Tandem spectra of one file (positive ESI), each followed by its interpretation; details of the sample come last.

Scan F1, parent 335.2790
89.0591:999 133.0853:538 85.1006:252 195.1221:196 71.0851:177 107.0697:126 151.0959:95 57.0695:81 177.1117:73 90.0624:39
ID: [M+H]+ of C18H38O5; a weak lead is 2-[2-[2-(2-decoxyethoxy)ethoxy]ethoxy]ethanol, CCCCCCCCCCOCCOCCOCCOCCO or something close to it. Class: Organooxygen compounds. (p = 0.54). Observed at 9.5 min.
Chance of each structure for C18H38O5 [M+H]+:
  2-[2-[2-(2-decoxyethoxy)ethoxy]ethoxy]ethanol, CCCCCCCCCCOCCOCCOCCOCCO: 0.54
  2-[2-[2-[2-(3-methylnonoxy)ethoxy]ethoxy]ethoxy]ethanol, CCCCCCC(C)CCOCCOCCOCCOCCO: 0.06
  2-[2-[2-[2-(2-methylnonoxy)ethoxy]ethoxy]ethoxy]ethanol, CCCCCCCC(C)COCCOCCOCCOCCO: 0.03
  not listed: 0.37
Peaks:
  195.1221: C8H19O5+ loss of C10H20
  151.0959: C6H15O4+ loss of C12H24O
  107.0697: C4H11O3+
  85.1006: C6H13+
  71.0851: C5H11+
  57.0695: C4H9+

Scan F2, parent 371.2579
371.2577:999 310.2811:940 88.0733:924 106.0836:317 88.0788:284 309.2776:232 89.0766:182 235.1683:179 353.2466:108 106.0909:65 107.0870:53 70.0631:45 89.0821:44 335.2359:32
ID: The ion is C24H35O3+. A better scan would help confirm this. Much of the strong signal is not assigned to this ion. Observed at 9.3 min.

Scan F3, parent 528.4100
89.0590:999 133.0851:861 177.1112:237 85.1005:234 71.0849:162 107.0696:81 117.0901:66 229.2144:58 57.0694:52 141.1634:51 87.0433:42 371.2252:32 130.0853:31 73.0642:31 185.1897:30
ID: Likely CCCCCCCCCCOCCOCCOCCOCCOCCOCCOCCOCCO or a close isomer (C26H54O9, [M+NH4]+). Class: Organooxygen compounds. (p = 0.71). Observed at 9.4 min.
Chance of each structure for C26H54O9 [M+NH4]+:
  CCCCCCCCCCOCCOCCOCCOCCOCCOCCOCCOCCO: 0.71
  not listed: 0.29
Peaks:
  229.2144: C14H29O2+
  177.1112: C8H17O4+
  141.1634: C10H21+
  133.0851: C6H13O3+
  117.0901: C6H13O2+
  107.0696: C4H11O3+
  89.0590: C4H9O2+
  87.0433: C4H7O2+
  85.1005: C6H13+
  71.0849: C5H11+
  57.0694: C4H9+

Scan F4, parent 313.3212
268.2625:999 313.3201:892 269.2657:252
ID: Likely N-[3-(dimethylamino)propyl]tetradecanamide, CCCCCCCCCCCCCC(=O)NCCCN(C)C or a close isomer (C19H40N2O, [M+H]+). Class: Fatty Acyls. (p = 0.81). Observed at 8.8 min.
Chance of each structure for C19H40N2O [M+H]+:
  N-[3-(dimethylamino)propyl]tetradecanamide, CCCCCCCCCCCCCC(=O)NCCCN(C)C: 0.81
  not listed: 0.19
Peaks:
  313.3201: C19H41N2O+ precursor
  268.2625: C17H34NO+ loss of C2H7N

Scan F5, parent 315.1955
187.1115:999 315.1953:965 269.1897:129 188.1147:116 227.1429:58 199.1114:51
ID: [M+H]+ of C20H26O3; best candidate, uncertain: CC(C)c1ccc2c(c1)C(=O)CC1C(C)(C(=O)O)CCCC21C. Class: Prenol lipids. (p = 0.68). Observed at 9.1 min.
Chance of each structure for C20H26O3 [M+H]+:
  CC(C)c1ccc2c(c1)C(=O)CC1C(C)(C(=O)O)CCCC21C: 0.68
  CC(C)c1ccc2c(c1)C(=O)CC1C(C)(C)CCCC21C(=O)O: 0.06
  CC(C)c1ccc2c(c1)C(=O)CC1C(C)(OC=O)CCCC21C: 0.05
  CC(C)c1ccc2c(c1)CC(=O)C1C(C)(C(=O)O)CCCC21C: 0.04
  CC(C)c1ccc2c(c1)C(=O)CC1(C)C(C(=O)O)CCCC21C: 0.04
  not listed: 0.13
Peaks:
  315.1953: C20H27O3+ precursor
  269.1897: C19H25O+ loss of CH2O2
  227.1429: C16H19O+ loss of C4H8O2
  199.1114: C14H15O+ loss of C6H12O2
  187.1115: C13H15O+ loss of C7H12O2

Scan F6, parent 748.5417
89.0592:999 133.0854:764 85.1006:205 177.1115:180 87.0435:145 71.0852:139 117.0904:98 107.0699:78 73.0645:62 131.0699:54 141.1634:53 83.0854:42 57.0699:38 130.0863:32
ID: [M+NH4]+ of C36H74O14; a weak lead is CCCCCCCCCCOCCOCCOCCOCCOCCOCCOCCOCCOCCOCCOCCOCCOCCO or something close to it. Class: Organooxygen compounds. (p = 0.60). Observed at 9.4 min.
Chance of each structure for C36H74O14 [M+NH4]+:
  CCCCCCCCCCOCCOCCOCCOCCOCCOCCOCCOCCOCCOCCOCCOCCOCCO: 0.60
  not listed: 0.40
Peaks:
  177.1115: C8H17O4+
  141.1634: C10H21+
  133.0854: C6H13O3+
  131.0699: C6H11O3+
  117.0904: C6H13O2+
  107.0699: C4H11O3+
  89.0592: C4H9O2+
  87.0435: C4H7O2+
  85.1006: C6H13+
  83.0854: C6H11+
  73.0645: C4H9O+
  71.0852: C5H11+

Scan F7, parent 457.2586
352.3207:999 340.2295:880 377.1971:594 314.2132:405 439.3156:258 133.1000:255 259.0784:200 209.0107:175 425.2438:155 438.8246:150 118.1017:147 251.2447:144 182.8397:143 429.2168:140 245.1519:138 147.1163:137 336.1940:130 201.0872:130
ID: Low-mass fragments fit 147.1163 C11H15+, 133.1000 C10H13+. No formula scored well. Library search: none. Observed at 9.1 min.

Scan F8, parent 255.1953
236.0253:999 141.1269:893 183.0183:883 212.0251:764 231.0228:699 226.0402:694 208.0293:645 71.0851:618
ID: The ion is C15H27O3+. A better scan would help confirm this. Observed at 8.9 min.

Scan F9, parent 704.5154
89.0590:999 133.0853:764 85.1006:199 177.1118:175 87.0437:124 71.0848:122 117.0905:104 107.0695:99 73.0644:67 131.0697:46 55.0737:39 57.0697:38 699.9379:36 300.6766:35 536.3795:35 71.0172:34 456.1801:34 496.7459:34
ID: [M+NH4]+ of C34H70O13; a weak lead is CCCCCCCCCCOCCOCCOCCOCCOCCOCCOCCOCCOCCOCCOCCOCCO or something close to it. Class: Organooxygen compounds. (p = 0.56). Observed at 9.4 min.
Chance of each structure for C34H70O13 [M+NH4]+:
  CCCCCCCCCCOCCOCCOCCOCCOCCOCCOCCOCCOCCOCCOCCOCCO: 0.56
  not listed: 0.44
Peaks:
  177.1118: C8H17O4+
  133.0853: C6H13O3+
  131.0697: C6H11O3+
  117.0905: C6H13O2+
  107.0695: C4H11O3+
  89.0590: C4H9O2+
  87.0437: C4H7O2+
  85.1006: C6H13+
  73.0644: C4H9O+
  71.0848: C5H11+

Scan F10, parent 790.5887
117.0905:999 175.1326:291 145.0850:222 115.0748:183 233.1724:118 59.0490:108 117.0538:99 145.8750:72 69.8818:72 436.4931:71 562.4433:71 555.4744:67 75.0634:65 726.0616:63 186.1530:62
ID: Likely CC(O)COC(C)COC(C)COC(C)COC(C)COC(C)COC(C)COC(C)COC(C)COC(C)COC(C)COC(C)COC(C)CO (C39H80O14, [M+NH4]+). Class: Organooxygen compounds. (p = 0.70). Observed at 9.3 min.
Chance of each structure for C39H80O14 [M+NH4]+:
  CC(O)COC(C)COC(C)COC(C)COC(C)COC(C)COC(C)COC(C)COC(C)COC(C)COC(C)COC(C)COC(C)CO: 0.70
  not listed: 0.30
Peaks:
  175.1326: C9H19O3+
  145.0850: C7H13O3+
  117.0905: C6H13O2+
  117.0538: C5H9O3+
  115.0748: C6H11O2+
  59.0490: C3H7O+

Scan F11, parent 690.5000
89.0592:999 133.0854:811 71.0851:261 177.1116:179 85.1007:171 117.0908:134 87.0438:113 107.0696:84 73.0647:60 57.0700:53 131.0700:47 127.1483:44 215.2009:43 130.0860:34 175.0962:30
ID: [M+NH4]+ of C33H68O13; best candidate, uncertain: CCCCCCCCCOCCOCCOCCOCCOCCOCCOCCOCCOCCOCCOCCOCCO. Class: Organooxygen compounds. (p = 0.52). Observed at 9.0 min.
Chance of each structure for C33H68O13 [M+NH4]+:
  CCCCCCCCCOCCOCCOCCOCCOCCOCCOCCOCCOCCOCCOCCOCCO: 0.52
  not listed: 0.48
Peaks:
  177.1116: C8H17O4+
  133.0854: C6H13O3+
  131.0700: C6H11O3+
  127.1483: C9H19+
  117.0908: C6H13O2+
  107.0696: C4H11O3+
  89.0592: C4H9O2+
  87.0438: C4H7O2+
  85.1007: C6H13+
  73.0647: C4H9O+
  71.0851: C5H11+
  57.0700: C4H9+

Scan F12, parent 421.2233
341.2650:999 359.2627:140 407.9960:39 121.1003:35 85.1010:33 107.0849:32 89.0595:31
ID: C18H38NaO7S+; most likely C18H38O7S as [M+Na]+. No structure assigned. Class: Organic sulfuric acids and derivatives. A better scan would help confirm this. (p = 0.87). Observed at 9.1 min.
Chance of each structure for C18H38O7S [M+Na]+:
  2-[2-(2-dodecoxyethoxy)ethoxy]ethyl hydrogen sulfate, CCCCCCCCCCCCOCCOCCOCCOS(=O)(=O)O: 0.39
  not listed: 0.61
Peaks:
  341.2650: C18H38NaO4+ loss of SO3

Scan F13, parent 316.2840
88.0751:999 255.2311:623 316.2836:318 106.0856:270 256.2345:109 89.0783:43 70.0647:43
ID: C18H38NO3+; most likely C18H37NO3 as [M+H]+. No structure assigned. Class: Fatty Acyls. (p = 0.97). Observed at 8.9 min.
Chance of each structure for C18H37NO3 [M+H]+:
  N,N-bis(2-hydroxyethyl)tetradecanamide, CCCCCCCCCCCCCC(=O)N(CCO)CCO: 0.30
  not listed: 0.70
Peaks:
  316.2836: C18H38NO3+ precursor
  255.2311: C16H31O2+ loss of C2H7NO
  106.0856: C4H12NO2+
  88.0751: C4H10NO+
  70.0647: C4H8N+

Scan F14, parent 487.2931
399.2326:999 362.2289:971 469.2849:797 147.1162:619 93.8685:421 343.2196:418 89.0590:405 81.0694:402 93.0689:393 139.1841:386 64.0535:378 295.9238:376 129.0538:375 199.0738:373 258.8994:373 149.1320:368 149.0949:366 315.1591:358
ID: Tentative composition C29H40N2NaO3+. Observed at 9.5 min.

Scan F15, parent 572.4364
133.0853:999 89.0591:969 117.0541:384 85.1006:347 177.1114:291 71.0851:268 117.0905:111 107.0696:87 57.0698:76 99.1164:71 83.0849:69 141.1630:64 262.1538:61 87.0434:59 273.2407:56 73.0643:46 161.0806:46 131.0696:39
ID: [M+NH4]+ of C28H58O10; a weak lead is CCCCCCCCCCOCCOCCOCCOCCOCCOCCOCCOCCOCCO or something close to it. Class: Organooxygen compounds. (p = 0.51). Observed at 9.2 min.
Chance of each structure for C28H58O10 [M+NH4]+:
  CCCCCCCCCCOCCOCCOCCOCCOCCOCCOCCOCCOCCO: 0.51
  CC(C)CCCCCCCOCCOCCOCCOCCOCCOCCOCCOCCOCCO: 0.04
  not listed: 0.45
Peaks:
  273.2407: C16H33O3+
  177.1114: C8H17O4+
  161.0806: C7H13O4+
  141.1630: C10H21+
  133.0853: C6H13O3+
  117.0905: C6H13O2+
  117.0541: C5H9O3+
  107.0696: C4H11O3+
  99.1164: C7H15+
  89.0591: C4H9O2+
  87.0434: C4H7O2+
  85.1006: C6H13+
  83.0849: C6H11+
  73.0643: C4H9O+
  71.0851: C5H11+
  57.0698: C4H9+

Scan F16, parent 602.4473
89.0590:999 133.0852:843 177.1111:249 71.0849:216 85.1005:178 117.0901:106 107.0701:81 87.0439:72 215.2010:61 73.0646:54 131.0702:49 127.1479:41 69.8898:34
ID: [M+NH4]+ of C29H60O11; best candidate, uncertain: CCCCCCCCCOCCOCCOCCOCCOCCOCCOCCOCCOCCOCCO. Class: Organooxygen compounds. (p = 0.59). Observed at 9.1 min.
Chance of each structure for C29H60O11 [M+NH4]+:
  CCCCCCCCCOCCOCCOCCOCCOCCOCCOCCOCCOCCOCCO: 0.59
  not listed: 0.41
Peaks:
  177.1111: C8H17O4+
  133.0852: C6H13O3+
  131.0702: C6H11O3+
  127.1479: C9H19+
  117.0901: C6H13O2+
  107.0701: C4H11O3+
  89.0590: C4H9O2+
  87.0439: C4H7O2+
  85.1005: C6H13+
  73.0646: C4H9O+
  71.0849: C5H11+

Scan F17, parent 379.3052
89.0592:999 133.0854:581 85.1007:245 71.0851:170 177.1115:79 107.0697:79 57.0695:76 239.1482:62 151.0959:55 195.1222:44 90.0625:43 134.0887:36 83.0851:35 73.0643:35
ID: [M+H]+ of C20H42O6; a weak lead is 2-[2-[2-[2-(2-decoxyethoxy)ethoxy]ethoxy]ethoxy]ethanol, CCCCCCCCCCOCCOCCOCCOCCOCCO or something close to it. Class: Organooxygen compounds. (p = 0.63). Observed at 9.5 min.
Chance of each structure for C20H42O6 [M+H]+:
  2-[2-[2-[2-(2-decoxyethoxy)ethoxy]ethoxy]ethoxy]ethanol, CCCCCCCCCCOCCOCCOCCOCCOCCO: 0.63
  CCCCCCC(C)CCOCCOCCOCCOCCOCCO: 0.03
  not listed: 0.34
Peaks:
  239.1482: C10H23O6+ loss of C10H20
  195.1222: C8H19O5+ loss of C12H24O
  177.1115: C8H17O4+
  151.0959: C6H15O4+
  133.0854: C6H13O3+
  107.0697: C4H11O3+
  89.0592: C4H9O2+
  85.1007: C6H13+
  71.0851: C5H11+
  57.0695: C4H9+

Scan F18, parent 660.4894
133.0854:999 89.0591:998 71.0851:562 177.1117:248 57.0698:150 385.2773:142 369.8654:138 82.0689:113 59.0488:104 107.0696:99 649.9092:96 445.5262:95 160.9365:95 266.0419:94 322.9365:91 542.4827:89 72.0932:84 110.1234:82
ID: [M+NH4]+ of C32H66O12; a weak lead is CCCCCCCCCCOCCOCCOCCOCCOCCOCCOCCOCCOCCOCCOCCO or something close to it. Class: Organooxygen compounds. (p = 0.55). Observed at 9.4 min.
Chance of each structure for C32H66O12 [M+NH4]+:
  CCCCCCCCCCOCCOCCOCCOCCOCCOCCOCCOCCOCCOCCOCCO: 0.55
  not listed: 0.45
Peaks:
  177.1117: C8H17O4+
  133.0854: C6H13O3+
  107.0696: C4H11O3+
  89.0591: C4H9O2+
  71.0851: C5H11+
  59.0488: C3H7O+
  57.0698: C4H9+

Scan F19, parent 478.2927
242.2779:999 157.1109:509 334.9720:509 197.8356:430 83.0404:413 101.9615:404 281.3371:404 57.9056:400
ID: Tentative composition C23H45NO7P+. A better scan would help confirm this. Observed at 9.0 min.

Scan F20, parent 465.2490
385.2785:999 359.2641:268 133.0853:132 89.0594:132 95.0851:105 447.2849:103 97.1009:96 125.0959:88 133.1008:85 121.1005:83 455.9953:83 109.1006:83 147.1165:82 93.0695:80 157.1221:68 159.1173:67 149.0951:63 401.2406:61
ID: Low-mass fragments fit 149.0951 C10H13O+, 147.1165 C11H15+, 133.1008 C10H13+, 133.0853 C6H13O3+, 125.0959 C8H13O+, 121.1005 C9H13+, 109.1006 C8H13+, 97.1009 C7H13+, 95.0851 C7H11+, 93.0695 C7H9+, 89.0594 C4H9O2+. No formula scored well. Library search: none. Observed at 9.3 min.

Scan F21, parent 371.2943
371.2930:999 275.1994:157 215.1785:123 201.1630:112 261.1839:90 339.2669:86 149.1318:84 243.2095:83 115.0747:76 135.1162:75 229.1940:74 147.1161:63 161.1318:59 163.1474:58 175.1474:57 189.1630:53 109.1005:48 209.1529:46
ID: Likely Methyl Deoxycholate, COC(=O)CCC(C)C1CCC2C3CCC4CC(O)CCC4(C)C3CC(O)C12C or a close isomer (C25H42O4, [M+H-2H2O]+). Class: Steroids and steroid derivatives. (p = 0.71). Observed at 9.4 min.
Chance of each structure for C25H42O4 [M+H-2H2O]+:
  Methyl Deoxycholate, COC(=O)CCC(C)C1CCC2C3CCC4CC(O)CCC4(C)C3CC(O)C12C: 0.12
  COC(=O)CCC(C)C1CCC2C3C(O)CC4CC(O)CCC4(C)C3CCC12C: 0.04
  not listed: 0.84
Peaks:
  371.2930: C25H39O2+ precursor
  339.2669: C24H35O+ loss of CH4O
  275.1994: C18H27O2+ loss of C7H12
  261.1839: C17H25O2+ loss of C8H14
  243.2095: C18H27+ loss of C7H12O2
  229.1940: C17H25+ loss of C8H14O2
  215.1785: C16H23+ loss of C9H16O2
  209.1529: C13H21O2+ loss of C12H18
  201.1630: C15H21+ loss of C10H18O2
  189.1630: C14H21+ loss of C11H18O2
  175.1474: C13H19+ loss of C12H20O2
  163.1474: C12H19+
  161.1318: C12H17+
  149.1318: C11H17+
  147.1161: C11H15+
  135.1162: C10H15+
  115.0747: C6H11O2+
  109.1005: C8H13+

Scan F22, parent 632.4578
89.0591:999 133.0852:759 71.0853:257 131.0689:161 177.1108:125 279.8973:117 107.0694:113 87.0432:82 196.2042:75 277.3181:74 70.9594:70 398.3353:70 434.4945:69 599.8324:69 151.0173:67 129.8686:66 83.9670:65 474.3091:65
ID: Tentative composition C30H66NO12+. Class: Organooxygen compounds. (p = 0.81). Observed at 8.7 min.
Peaks:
  196.2042: C13H26N+
  177.1108: C8H17O4+
  133.0852: C6H13O3+
  131.0689: C6H11O3+
  107.0694: C4H11O3+
  89.0591: C4H9O2+
  87.0432: C4H7O2+
  71.0853: C5H11+

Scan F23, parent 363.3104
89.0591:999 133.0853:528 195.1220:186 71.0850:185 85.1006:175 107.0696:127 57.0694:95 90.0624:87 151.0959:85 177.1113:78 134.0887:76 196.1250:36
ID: [M+H]+ of C20H42O5; a weak lead is 3,6,9,12-Tetraoxatetracosan-1-ol, CCCCCCCCCCCCOCCOCCOCCOCCO or something close to it. Class: Organooxygen compounds. (p = 0.55). Observed at 9.2 min.
Chance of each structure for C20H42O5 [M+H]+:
  3,6,9,12-Tetraoxatetracosan-1-ol, CCCCCCCCCCCCOCCOCCOCCOCCO: 0.55
  not listed: 0.45
Peaks:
  195.1220: C8H19O5+ loss of C12H24
  151.0959: C6H15O4+
  107.0696: C4H11O3+
  85.1006: C6H13+
  71.0850: C5H11+
  57.0694: C4H9+

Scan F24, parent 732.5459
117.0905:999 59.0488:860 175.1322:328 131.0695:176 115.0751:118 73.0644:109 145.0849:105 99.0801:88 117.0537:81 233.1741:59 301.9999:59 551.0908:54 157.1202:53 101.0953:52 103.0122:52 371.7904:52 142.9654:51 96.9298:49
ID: Likely PPG (12), CC(O)COC(C)COC(C)COC(C)COC(C)COC(C)COC(C)COC(C)COC(C)COC(C)COC(C)COC(C)CO (C36H74O13, [M+NH4]+). Class: Organooxygen compounds. (p = 0.90). Observed at 9.0 min.
Chance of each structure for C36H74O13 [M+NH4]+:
  PPG (12), CC(O)COC(C)COC(C)COC(C)COC(C)COC(C)COC(C)COC(C)COC(C)COC(C)COC(C)COC(C)CO: 0.90
  not listed: 0.10
Peaks:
  233.1741: C12H25O4+
  175.1322: C9H19O3+
  145.0849: C7H13O3+
  131.0695: C6H11O3+
  117.0905: C6H13O2+
  117.0537: C5H9O3+
  115.0751: C6H11O2+
  101.0953: C6H13O+
  99.0801: C6H11O+
  73.0644: C4H9O+
  59.0488: C3H7O+

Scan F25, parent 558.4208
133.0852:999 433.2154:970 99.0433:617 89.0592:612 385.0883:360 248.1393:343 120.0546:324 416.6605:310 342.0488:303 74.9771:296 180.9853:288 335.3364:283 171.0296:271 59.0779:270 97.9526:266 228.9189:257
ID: The ion is C27H60NO10+. A better scan would help confirm this. Observed at 9.1 min.

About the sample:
Source given for the study: environmental samples
Acquired on: LTQ Orbitrap Elite
Preparation in this study: Water extracted by PPL solid-phase extraction; aerosol collected on quartz fiber filters and extracted; LC-MS/MS in positive mode on LTQ Orbitrap Elite.
This injection: method: LC-MS/MS positive mode, LTQ Orbitrap Elite; extract: PPL solid-phase extraction; setting: river water (Tijuana River); site: Tijuana River; material: seawater or river water; latitude and longitude as deposited: 32.55 N, 117.08 W
Dataset: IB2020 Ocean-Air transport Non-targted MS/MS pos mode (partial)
